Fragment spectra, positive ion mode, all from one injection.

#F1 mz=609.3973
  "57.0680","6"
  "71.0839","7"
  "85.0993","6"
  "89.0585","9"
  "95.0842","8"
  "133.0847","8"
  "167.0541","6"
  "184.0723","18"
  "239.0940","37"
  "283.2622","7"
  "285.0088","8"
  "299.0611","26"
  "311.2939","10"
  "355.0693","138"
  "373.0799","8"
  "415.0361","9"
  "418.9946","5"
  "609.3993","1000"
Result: Reads as siloxane background ion. CE 25.

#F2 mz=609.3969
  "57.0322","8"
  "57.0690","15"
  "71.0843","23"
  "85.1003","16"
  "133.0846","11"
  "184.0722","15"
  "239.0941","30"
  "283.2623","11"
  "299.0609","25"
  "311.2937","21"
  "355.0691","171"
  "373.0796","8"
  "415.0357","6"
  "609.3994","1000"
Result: Reads as siloxane background ion. CE 20.

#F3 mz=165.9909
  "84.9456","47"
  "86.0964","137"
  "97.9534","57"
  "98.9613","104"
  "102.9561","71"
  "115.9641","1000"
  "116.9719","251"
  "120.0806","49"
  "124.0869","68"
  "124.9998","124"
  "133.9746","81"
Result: Reads as inorganic or metal-containing ion. CE 20.

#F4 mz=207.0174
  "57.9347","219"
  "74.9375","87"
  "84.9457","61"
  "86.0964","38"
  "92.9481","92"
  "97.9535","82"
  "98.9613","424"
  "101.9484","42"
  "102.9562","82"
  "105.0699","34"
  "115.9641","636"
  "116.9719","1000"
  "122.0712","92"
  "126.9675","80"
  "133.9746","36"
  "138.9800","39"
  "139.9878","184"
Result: Probably not a sample metabolite as such: nickel adduct ion, NiC7H9N4+. CE 50.

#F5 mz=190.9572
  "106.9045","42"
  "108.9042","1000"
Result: Reads as inorganic or metal-containing ion. CE 50.

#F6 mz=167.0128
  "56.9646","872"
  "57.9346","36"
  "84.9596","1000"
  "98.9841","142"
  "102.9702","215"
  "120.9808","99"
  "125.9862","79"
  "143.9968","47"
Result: Reads as inorganic or metal-containing ion. CE 50.

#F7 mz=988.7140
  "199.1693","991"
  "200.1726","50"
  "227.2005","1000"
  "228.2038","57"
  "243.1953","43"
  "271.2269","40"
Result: Ion C50H102NO17+, likely [M+NH4]+ of C50H98O17; structure open. CE 20.
Chance of each structure for C50H98O17 [M+NH4]+: CCCCCCCCCCCC(=O)OCCOCCOCCOCCOCCOCCOCCOCCOCCOCCOCCOCCOCCOCCOC(=O)CCCCCCCCC (in silico): 16% | not listed: 84%
Peak formulas, by exact mass: m/z 243.1953 C14H27O3+ | m/z 227.2005 C14H27O2+ | m/z 199.1693 C12H23O2+

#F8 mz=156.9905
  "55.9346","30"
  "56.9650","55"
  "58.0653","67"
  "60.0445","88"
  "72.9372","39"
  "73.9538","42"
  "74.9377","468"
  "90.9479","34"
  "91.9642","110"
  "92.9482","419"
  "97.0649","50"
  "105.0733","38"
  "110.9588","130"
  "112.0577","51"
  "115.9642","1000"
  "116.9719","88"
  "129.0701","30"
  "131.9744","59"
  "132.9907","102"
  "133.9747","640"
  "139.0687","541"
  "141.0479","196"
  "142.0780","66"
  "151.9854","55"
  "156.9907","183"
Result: Reads as inorganic or metal-containing ion. CE 25.

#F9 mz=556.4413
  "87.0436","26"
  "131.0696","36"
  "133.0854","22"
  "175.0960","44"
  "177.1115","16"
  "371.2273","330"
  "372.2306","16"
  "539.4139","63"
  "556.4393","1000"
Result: Tentatively Octaethylene glycol monododecyl ether, CCCCCCCCCCCCOCCOCCOCCOCCOCCOCCOCCOCCO or a related isomer (C28H58O9, [M+NH4]+). Likely class: Organooxygen compounds. CE 10.
Chance of each structure for C28H58O9 [M+NH4]+: Octaethylene glycol monododecyl ether, CCCCCCCCCCCCOCCOCCOCCOCCOCCOCCOCCOCCO: 68% | not listed: 32%
Peak formulas, by exact mass: m/z 556.4393 C28H62NO9+ (precursor) | m/z 539.4139 C28H59O9+ | m/z 371.2273 C16H35O9+ | m/z 177.1115 C8H17O4+ | m/z 175.0960 C8H15O4+ | m/z 133.0854 C6H13O3+ | m/z 131.0696 C6H11O3+ | m/z 87.0436 C4H7O2+

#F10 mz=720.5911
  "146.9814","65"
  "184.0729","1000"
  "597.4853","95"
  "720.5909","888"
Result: Likely the lipid PC O-32:0 (C40H82NO7P, [M+H]+). CE 10.
Peak formulas, by exact mass: m/z 720.5909 C40H83NO7P+ (precursor) | m/z 597.4853 C32H70O7P+ | m/z 184.0729 C5H15NO4P+

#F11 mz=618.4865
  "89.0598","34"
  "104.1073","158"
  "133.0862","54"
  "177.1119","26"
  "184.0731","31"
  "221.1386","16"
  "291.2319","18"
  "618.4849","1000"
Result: A weak lead: LPC O-26:2, C34H68NO6P, [M+H]+. CE 10.
Peak formulas, by exact mass: m/z 618.4849 C34H69NO6P+ (precursor) | m/z 291.2319 C19H31O2+ | m/z 184.0731 C5H15NO4P+ | m/z 104.1073 C5H14NO+

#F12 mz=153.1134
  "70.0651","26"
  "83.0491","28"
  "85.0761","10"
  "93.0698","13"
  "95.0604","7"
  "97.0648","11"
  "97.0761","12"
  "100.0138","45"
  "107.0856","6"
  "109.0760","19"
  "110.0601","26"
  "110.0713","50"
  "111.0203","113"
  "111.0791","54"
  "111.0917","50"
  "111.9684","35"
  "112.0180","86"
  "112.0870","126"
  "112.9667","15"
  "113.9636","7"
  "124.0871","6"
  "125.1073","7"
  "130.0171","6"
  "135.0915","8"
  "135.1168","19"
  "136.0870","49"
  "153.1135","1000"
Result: Ion formula C7H13N4+; adduct and structure open. CE 10.

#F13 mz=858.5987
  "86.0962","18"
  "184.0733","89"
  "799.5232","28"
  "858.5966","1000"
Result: Ion C50H85NO8P+, likely [M+H]+ of C50H84NO8P; structure open. Likely class: Glycerophospholipids. CE 10.
Peak formulas, by exact mass: m/z 858.5966 C50H85NO8P+ (precursor) | m/z 184.0733 C5H15NO4P+ | m/z 86.0962 C5H12N+

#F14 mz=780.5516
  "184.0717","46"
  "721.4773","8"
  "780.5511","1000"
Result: Ion formula C44H79NO8P+; adduct and structure open. CE 10.

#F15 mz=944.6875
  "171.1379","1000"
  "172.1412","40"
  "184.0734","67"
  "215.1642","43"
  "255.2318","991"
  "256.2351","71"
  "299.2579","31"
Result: Ion C48H98NO16+, likely [M+NH4]+ of C48H94O16; structure open. This scan alone may not settle the call. CE 20.
Chance of each structure for C48H94O16 [M+NH4]+: CCCCCCCCCCCC(=O)OCCOCCOCCOCCOCCOCCOCCOCCOCCOCCOCCOCCOCCOC(=O)CCCCCCCCC (in silico): 18% | not listed: 82%
Peak formulas, by exact mass: m/z 255.2318 C16H31O2+ | m/z 215.1642 C12H23O3+ | m/z 171.1379 C10H19O2+

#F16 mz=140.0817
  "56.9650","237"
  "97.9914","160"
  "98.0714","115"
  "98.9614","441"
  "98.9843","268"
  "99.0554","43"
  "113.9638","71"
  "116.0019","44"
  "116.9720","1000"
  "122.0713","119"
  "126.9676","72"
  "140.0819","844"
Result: Ion C6H10N3O+, likely [M+H]+ of C6H9N3O; structure open. CE 10.

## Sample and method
Study organism: Homo sapiens
Data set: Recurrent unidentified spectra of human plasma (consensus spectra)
